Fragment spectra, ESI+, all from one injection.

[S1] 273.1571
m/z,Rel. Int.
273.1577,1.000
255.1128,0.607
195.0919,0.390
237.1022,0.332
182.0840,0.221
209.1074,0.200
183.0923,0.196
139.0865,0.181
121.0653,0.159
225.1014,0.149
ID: Ion formula C14H22N2NaO2+; adduct and structure open. This ion alone may not settle the call. Eluted at 128 s.

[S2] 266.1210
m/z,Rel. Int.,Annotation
105.0702,1.000,C8H9+ (C6H11NO2S lost)
221.1648,0.278,
266.1206,0.223,C14H20NO2S+ (precursor)
162.0914,0.160,C10H12NO+ (C4H8OS lost)
121.0649,0.083,C8H9O+ (C6H11NOS lost)
178.1225,0.080,C11H16NO+ (C3H4OS lost)
200.1071,0.060,C13H14NO+ (CH6OS lost)
134.0964,0.054,C9H12N+ (C5H8O2S lost)
108.0810,0.048,C7H10N+ (C7H10O2S lost)
176.1067,0.041,C11H14NO+ (C3H6OS lost)
ID: Ion formula probably C14H20NO2S+. Eluted at 126 s.

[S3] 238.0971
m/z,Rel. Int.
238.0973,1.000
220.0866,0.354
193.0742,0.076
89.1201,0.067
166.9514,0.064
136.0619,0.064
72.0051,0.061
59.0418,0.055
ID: Ion formula C14H12N3O+; adduct and structure open. This scan alone may not settle the call. Eluted at 136 s.

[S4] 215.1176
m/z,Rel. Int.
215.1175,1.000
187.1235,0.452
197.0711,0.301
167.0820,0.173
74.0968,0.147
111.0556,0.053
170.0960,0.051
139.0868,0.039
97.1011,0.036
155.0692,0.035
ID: Ion formula C13H15N2O+; adduct and structure open. This scan alone may not settle the call. Eluted at 143 s.

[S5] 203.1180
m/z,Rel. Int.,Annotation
155.0816,1.000,
121.0651,0.931,C8H9O+ (C4H6N2 lost)
83.0609,0.583,C4H7N2+ (C8H8O lost)
203.1146,0.441,
127.0866,0.213,C6H11N2O+ (C6H4 lost)
99.0556,0.166,C4H7N2O+ (C8H8 lost)
125.0712,0.144,C6H9N2O+ (C6H6 lost)
130.0655,0.134,C9H8N+ (C3H7NO lost)
127.0508,0.113,
107.0605,0.102,C6H7N2+ (C6H8O lost)
ID: Ion formula C12H15N2O+; adduct and structure open. This scan alone may not settle the call. Eluted at 74 s.

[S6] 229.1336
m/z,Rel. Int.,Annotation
229.1333,1.000,C14H17N2O+ (precursor)
121.0649,0.749,C8H9O+ (C6H8N2 lost)
109.0763,0.571,C6H9N2+ (C8H8O lost)
181.0971,0.498,
82.0657,0.075,C5H8N+ (C9H9NO lost)
125.0710,0.070,C6H9N2O+ (C8H8 lost)
93.0701,0.033,C7H9+ (C7H8N2O lost)
70.0656,0.028,
122.0840,0.021,
91.0546,0.020,
ID: Ion formula probably C14H17N2O+. Eluted at 130 s.
Structure candidates for C14H16N2O [M+H]+, most likely first: 0.13 4-[2-[(3-methyl-4-pyridinyl)amino]ethyl]phenol, Cc1cnccc1NCCc1ccc(O)cc1 | 0.04 4-[2-(pyridin-3-ylmethylamino)ethyl]phenol, Oc1ccc(CCNCc2cccnc2)cc1 | 0.83 none of these

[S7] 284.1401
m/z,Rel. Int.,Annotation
284.1394,1.000,C16H18N3O2+ (precursor)
121.0649,0.389,C8H9O+ (C8H9N3O lost)
269.9774,0.196,
109.0759,0.165,C6H9N2+ (C10H9NO2 lost)
254.1277,0.164,
136.0995,0.161,C8H12N2+•
224.8792,0.084,
176.0701,0.082,C10H10NO2+ (C6H8N2 lost)
266.1278,0.070,
52.0408,0.057,
ID: Ion formula probably C16H18N3O2+. This scan alone may not settle the call. Eluted at 76 s.

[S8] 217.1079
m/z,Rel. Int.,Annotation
217.1081,1.000,C10H17O5+ (precursor)
155.0700,0.187,C8H11O3+ (C2H6O2 lost)
173.0816,0.109,C8H13O4+ (C2H4O lost)
111.0445,0.107,C6H7O2+ (C4H10O3 lost)
121.0647,0.094,C8H9O+ (C2H8O4 lost)
97.0765,0.054,
83.0497,0.050,C5H7O+ (C5H10O4 lost)
129.0549,0.045,C6H9O3+ (C4H8O2 lost)
193.9470,0.030,
101.0601,0.030,C5H9O2+ (C5H8O3 lost)
ID: Ion C10H17O5+, likely [M+H]+ of C10H16O5; structure open. Eluted at 79 s.
Structure candidates, most likely first: 0.30 Lactone G (AA-DEG), O=C1CCCCC(=O)OCCOCCO1 as [M+H]+ | 0.17 bis(2-hydroxyethyl) hexanedioate, O=C(CCCCC(=O)OCCO)OCCO as [M+H-H2O]+ | 0.53 none of these

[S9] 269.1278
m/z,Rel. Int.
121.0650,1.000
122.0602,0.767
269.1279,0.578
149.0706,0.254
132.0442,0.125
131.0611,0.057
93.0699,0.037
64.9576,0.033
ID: Candidate ion formulas, none certain: C16H17N2O2+ 0.53. If right, neutral C16H16N2O2, [M+H]+. Under C16H17N2O2+: main product ions: 149.0706 C8H9N2O+, 132.0442 C8H6NO+, 131.0611 C8H7N2+, 122.0602 C7H8NO+, 121.0650 C8H9O+. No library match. Eluted at 134 s.

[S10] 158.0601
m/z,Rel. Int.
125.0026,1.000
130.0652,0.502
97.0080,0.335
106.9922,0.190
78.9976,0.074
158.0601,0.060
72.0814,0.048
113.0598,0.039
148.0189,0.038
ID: Ion formula C10H8NO+; adduct and structure open. Eluted at 151 s.

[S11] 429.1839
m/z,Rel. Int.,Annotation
121.0649,1.000,C8H9O+
429.1838,0.784,C23H29N2O4S+ (precursor)
291.1159,0.623,C15H19N2O2S+ (C8H10O2 lost)
171.0587,0.334,C7H11N2OS+
309.1262,0.151,C15H21N2O3S+ (C8H8O lost)
95.0607,0.092,C5H7N2+
123.0556,0.069,C6H7N2O+
220.9166,0.066,
93.0705,0.056,C7H9+
215.1181,0.054,C13H15N2O+
ID: Ion formula probably C23H29N2O4S+. Eluted at 149 s.

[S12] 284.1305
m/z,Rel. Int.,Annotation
105.0702,1.000,C8H9+ (C6H13NO3S lost)
163.0423,0.157,C6H11O3S+ (C8H11N lost)
249.1021,0.153,
122.0966,0.148,C8H12N+ (C6H10O3S lost)
134.0965,0.137,C9H12N+ (C5H10O3S lost)
91.0217,0.128,C3H7OS+ (C11H15NO2 lost)
200.1069,0.115,C13H14NO+ (CH8O2S lost)
127.0213,0.113,C6H7OS+ (C8H15NO2 lost)
248.1103,0.110,C14H18NOS+ (2 H2O lost)
61.0113,0.107,C2H5S+
ID: Ion C14H22NO3S+, likely [M+H]+ of C14H21NO3S; structure open. Eluted at 133 s.

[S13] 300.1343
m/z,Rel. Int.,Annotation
255.1127,1.000,C15H15N2O2+ (CH3NO lost)
300.1341,0.236,C16H18N3O3+ (precursor)
283.1074,0.171,C16H15N2O3+ (NH3 lost)
209.1073,0.067,C14H13N2+ (C2H5NO3 lost)
282.1240,0.046,C16H16N3O2+ (H2O lost)
237.1015,0.040,C15H13N2O+ (CH5NO2 lost)
70.0658,0.040,
175.0860,0.035,
157.0761,0.032,
218.2221,0.021,
ID: [M+H]+ of C16H17N3O3; a weak lead is O=C1C2CC3(O)c4ccccc4NC3N2C(=O)C2CCCN12 or something close to it. Eluted at 132 s.
Structure candidates for C16H17N3O3 [M+H]+, most likely first: 0.50 O=C1C2CC3(O)c4ccccc4NC3N2C(=O)C2CCCN12 | 0.04 O=C1C(CC23OC2Nc2ccccc23)N=C(O)C2CCCN12 (in silico) | 0.46 none of these

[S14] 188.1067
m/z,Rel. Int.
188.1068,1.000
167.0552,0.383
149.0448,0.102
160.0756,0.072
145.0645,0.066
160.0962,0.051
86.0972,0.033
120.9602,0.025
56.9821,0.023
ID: Reads as siloxane background ion. Eluted at 107 s.

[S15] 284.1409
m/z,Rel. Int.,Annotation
136.0995,1.000,C8H12N2+•
266.1290,0.780,C16H16N3O+ (H2O lost)
121.0649,0.615,C8H9O+ (C8H9N3O lost)
284.1387,0.394,C16H18N3O2+ (precursor)
220.1863,0.242,
269.9771,0.172,
164.1066,0.155,C10H14NO+ (C6H4N2O lost)
225.1030,0.141,C14H13N2O+ (C2H5NO lost)
105.0701,0.124,C8H9+ (C8H9N3O2 lost)
267.1132,0.096,C16H15N2O2+ (NH3 lost)
ID: Ion C16H18N3O2+, likely [M+H]+ of C16H17N3O2; structure open. Eluted at 115 s.

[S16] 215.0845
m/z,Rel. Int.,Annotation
169.1333,1.000,
141.1020,0.781,C7H13N2O+ (C2H2OS lost)
61.0112,0.685,C2H5S+ (C7H10N2O2 lost)
86.0968,0.661,C5H12N+ (C4H3NO2S lost)
187.1232,0.581,
197.1282,0.365,
125.0710,0.341,C6H9N2O+ (C3H6OS lost)
58.0657,0.245,C3H8N+ (C6H7NO2S lost)
121.0758,0.234,C7H9N2+ (C2H6O2S lost)
141.1385,0.198,
ID: Ion C9H15N2O2S+, likely [M+H]+ of C9H14N2O2S; structure open. This scan alone may not settle the call. Eluted at 80 s.

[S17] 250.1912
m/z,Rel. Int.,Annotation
70.0657,1.000,C4H8N+ (C10H16N2O lost)
112.0760,0.638,C6H10NO+ (C8H14N2 lost)
120.0808,0.492,C8H10N+ (C6H14N2O lost)
250.1908,0.130,C14H24N3O+ (precursor)
224.8679,0.104,
94.0656,0.089,C6H8N+ (C8H16N2O lost)
84.0450,0.056,C4H6NO+ (C10H18N2 lost)
ID: Ion C14H24N3O+, likely [M+H]+ of C14H23N3O; structure open. Eluted at 67 s.

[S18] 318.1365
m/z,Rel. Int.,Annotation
121.0649,1.000,C8H9O+ (C6H15NO4S lost)
300.1265,0.146,C14H22NO4S+ (H2O lost)
224.8728,0.108,
163.0419,0.107,
138.0901,0.063,
268.7273,0.062,
ID: Ion formula probably C14H24NO5S+. Eluted at 82 s.

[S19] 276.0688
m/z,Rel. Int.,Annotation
133.0523,1.000,C8H7NO+•
125.0054,0.209,C6H5OS+ (C8H9NO2 lost)
121.0647,0.136,C8H9O+ (C6H5NO2S lost)
134.0359,0.105,C8H6O2+•
132.0440,0.088,C8H6NO+ (C6H8O2S lost)
156.1126,0.049,
75.9884,0.044,
152.0701,0.041,C8H10NO2+ (C6H4OS lost)
59.0383,0.036,
93.9706,0.035,
ID: Ion formula probably C14H14NO3S+. Eluted at 145 s.

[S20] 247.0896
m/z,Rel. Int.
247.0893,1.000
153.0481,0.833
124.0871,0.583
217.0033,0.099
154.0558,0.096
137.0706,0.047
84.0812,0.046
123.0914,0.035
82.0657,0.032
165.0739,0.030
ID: Fragments with one fitting formula: 124.0871 C6H10N3+. No confident formula. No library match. Eluted at 133 s.

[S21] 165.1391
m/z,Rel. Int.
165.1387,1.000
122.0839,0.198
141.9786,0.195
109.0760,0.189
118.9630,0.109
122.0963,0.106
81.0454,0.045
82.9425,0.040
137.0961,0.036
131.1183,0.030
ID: Mass differences fit C4H8 to 109.0760. Fragments with one fitting formula: 122.0963 C8H12N+, 109.0760 C6H9N2+. No confident formula. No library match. Eluted at 140 s.

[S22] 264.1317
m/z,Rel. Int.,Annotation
121.0650,1.000,C8H9O+ (C3H10N3NaO2 lost)
264.1321,0.319,C11H19N3NaO3+ (precursor)
70.0657,0.182,C4H8N+ (C7H11N2NaO3 lost)
127.0211,0.175,
137.0787,0.104,
222.0384,0.094,
71.0690,0.080,
93.0702,0.078,C7H9+ (C4H10N3NaO3 lost)
222.0174,0.064,
216.1042,0.059,
ID: [M+Na]+ of C11H19N3O3; a weak lead is CC(C)CC1NC(=O)C(CCC(N)=O)NC1=O or something close to it. This ion alone may not settle the call. Eluted at 85 s.

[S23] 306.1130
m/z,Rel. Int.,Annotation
186.0889,1.000,C10H13NNaO+ (C4H8O2S lost)
143.0137,0.504,
144.0779,0.204,C8H11NNa+ (C6H10O3S lost)
220.8035,0.178,
95.0107,0.094,C3H4NaO2+
270.0922,0.071,
288.1074,0.071,
243.9196,0.055,
68.0856,0.051,
60.9008,0.049,
ID: Ion C14H21NNaO3S+, likely [M+Na]+ of C14H21NO3S; structure open. This ion alone may not settle the call. Eluted at 135 s.

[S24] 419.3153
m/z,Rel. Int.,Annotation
71.0861,1.000,C5H11+
149.0233,0.886,C8H5O3+
57.0705,0.786,C4H9+
85.1016,0.570,C6H13+
221.2580,0.157,
221.2806,0.120,
401.0250,0.083,
99.8627,0.077,
167.0352,0.069,
209.7659,0.060,
ID: Ion C26H43O4+, likely [M+H]+ of C26H42O4; structure open. Eluted at 91 s.
Structure candidates for C26H42O4 [M+H]+, most likely first: 0.30 Diisononyl phthalate, CC(C)CCCCCCOC(=O)c1ccccc1C(=O)OCCCCCCC(C)C | 0.05 Bis(3,5,5-trimethylhexyl) phthalate, CC(CCOC(=O)c1ccccc1C(=O)OCCC(C)CC(C)(C)C)CC(C)(C)C | 0.03 bis(2,4-dimethylheptyl) benzene-1,2-dicarboxylate, CCCC(C)CC(C)COC(=O)c1ccccc1C(=O)OCC(C)CC(C)CCC | 0.62 none of these

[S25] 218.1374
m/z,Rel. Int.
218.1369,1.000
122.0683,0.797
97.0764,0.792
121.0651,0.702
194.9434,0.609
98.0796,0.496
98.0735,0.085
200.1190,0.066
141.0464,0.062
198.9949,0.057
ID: Ion formula C13H17N2O+; adduct and structure open. What was isolated is the M+1 isotope of that ion. Eluted at 120 s.

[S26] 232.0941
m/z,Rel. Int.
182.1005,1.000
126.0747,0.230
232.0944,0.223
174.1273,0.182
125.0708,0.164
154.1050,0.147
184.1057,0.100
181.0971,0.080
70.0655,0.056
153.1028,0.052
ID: Ion formula C11H15NNaO3+; adduct and structure open. This ion alone may not settle the call. Some main peaks are unassigned, so the spectrum may be mixed. Eluted at 108 s.

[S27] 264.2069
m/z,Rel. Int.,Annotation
70.0657,1.000,C4H8N+ (C11H18N2O lost)
112.0759,0.658,C6H10NO+ (C9H16N2 lost)
134.0964,0.358,C9H12N+ (C6H14N2O lost)
108.0809,0.229,C7H10N+ (C8H16N2O lost)
169.1331,0.074,C9H17N2O+ (C6H9N lost)
264.2068,0.051,C15H26N3O+ (precursor)
223.2366,0.032,
121.0645,0.030,
223.2573,0.024,
171.0571,0.023,
ID: Ion C15H26N3O+, likely [M+H]+ of C15H25N3O; structure open. Eluted at 110 s.

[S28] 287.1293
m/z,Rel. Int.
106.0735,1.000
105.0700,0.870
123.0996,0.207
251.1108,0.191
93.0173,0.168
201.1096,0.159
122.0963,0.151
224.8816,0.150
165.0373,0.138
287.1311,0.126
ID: Fragments with one fitting formula: 122.0963 C8H12N+, 105.0700 C8H9+. No confident formula. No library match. Eluted at 136 s.

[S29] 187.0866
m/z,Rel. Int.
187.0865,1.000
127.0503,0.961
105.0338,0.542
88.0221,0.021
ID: Ion formula C11H11N2O+; adduct and structure open. Eluted at 127 s.

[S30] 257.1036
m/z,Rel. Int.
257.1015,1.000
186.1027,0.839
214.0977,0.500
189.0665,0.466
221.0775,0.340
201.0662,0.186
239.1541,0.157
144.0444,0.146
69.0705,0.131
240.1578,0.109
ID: Mass differences fit HNCO to 214.0977. Candidate ion formulas, none certain: C13H13N4O2+ 0.71. If right, neutral C13H12N4O2, [M+H]+. Under C13H13N4O2+: fragment formulas: 214.0977 C12H12N3O+, 201.0662 C11H9N2O2+, 189.0665 C10H9N2O2+, 186.1027 C11H12N3+, 144.0444 C9H6NO+, 69.0705 C5H9+. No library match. Eluted at 153 s.

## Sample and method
Organism or sample type: Escherichia coli
Acquired on: Q Exactive HF
Preparation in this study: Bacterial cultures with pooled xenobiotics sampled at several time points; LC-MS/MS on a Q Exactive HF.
Run details: time: time point 9; method: Q Exactive HF
Title: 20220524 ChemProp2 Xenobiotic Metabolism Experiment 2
